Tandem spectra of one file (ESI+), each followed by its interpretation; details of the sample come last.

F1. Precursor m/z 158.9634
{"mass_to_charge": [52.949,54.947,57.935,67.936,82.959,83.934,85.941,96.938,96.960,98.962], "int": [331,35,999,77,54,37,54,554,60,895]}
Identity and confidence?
Reads as inorganic or metal-containing ion.

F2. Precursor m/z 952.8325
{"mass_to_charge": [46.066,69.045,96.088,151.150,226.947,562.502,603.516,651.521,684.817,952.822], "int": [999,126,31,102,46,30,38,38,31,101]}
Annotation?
Ion formula probably C61H110NO6+. Likely class: Glycerolipids.

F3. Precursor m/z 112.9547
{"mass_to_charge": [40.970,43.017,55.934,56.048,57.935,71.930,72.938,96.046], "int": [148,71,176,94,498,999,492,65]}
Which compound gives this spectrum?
Reads as inorganic or metal-containing ion.

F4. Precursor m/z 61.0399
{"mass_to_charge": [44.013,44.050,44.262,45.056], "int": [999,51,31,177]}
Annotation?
Ion formula probably CH5N2O+.
Candidates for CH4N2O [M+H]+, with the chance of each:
  Urea, NC(N)=O 45%
  something else 55%
Fragment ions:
  m/z 44.013 CH2NO+ (NH3 lost)

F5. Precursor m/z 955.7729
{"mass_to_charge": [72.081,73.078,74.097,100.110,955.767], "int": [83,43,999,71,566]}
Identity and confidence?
Low-mass fragments fit 74.097 C4H12N+, 72.081 C4H10N+.

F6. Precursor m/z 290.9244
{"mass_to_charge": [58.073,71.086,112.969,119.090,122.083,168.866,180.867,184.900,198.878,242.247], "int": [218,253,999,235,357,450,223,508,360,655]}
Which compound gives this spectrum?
Reads as inorganic or metal-containing ion.

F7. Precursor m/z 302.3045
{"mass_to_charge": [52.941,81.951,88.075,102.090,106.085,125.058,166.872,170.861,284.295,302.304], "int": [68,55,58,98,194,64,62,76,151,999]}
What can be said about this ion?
C18H40NO2+; most likely C18H39NO2 as [M+H]+. No structure assigned.

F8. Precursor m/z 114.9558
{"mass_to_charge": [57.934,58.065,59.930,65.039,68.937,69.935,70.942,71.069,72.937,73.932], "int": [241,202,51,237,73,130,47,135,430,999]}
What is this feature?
Reads as inorganic or metal-containing ion.

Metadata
Sample origin: Homo sapiens
Acquired on: 6545 Q-TOF LC/MS
Study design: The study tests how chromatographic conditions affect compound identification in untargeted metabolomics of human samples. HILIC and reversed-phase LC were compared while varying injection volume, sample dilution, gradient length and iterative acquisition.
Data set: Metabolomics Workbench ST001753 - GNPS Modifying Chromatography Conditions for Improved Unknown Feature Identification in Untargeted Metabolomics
Keywords: GNPS
Repository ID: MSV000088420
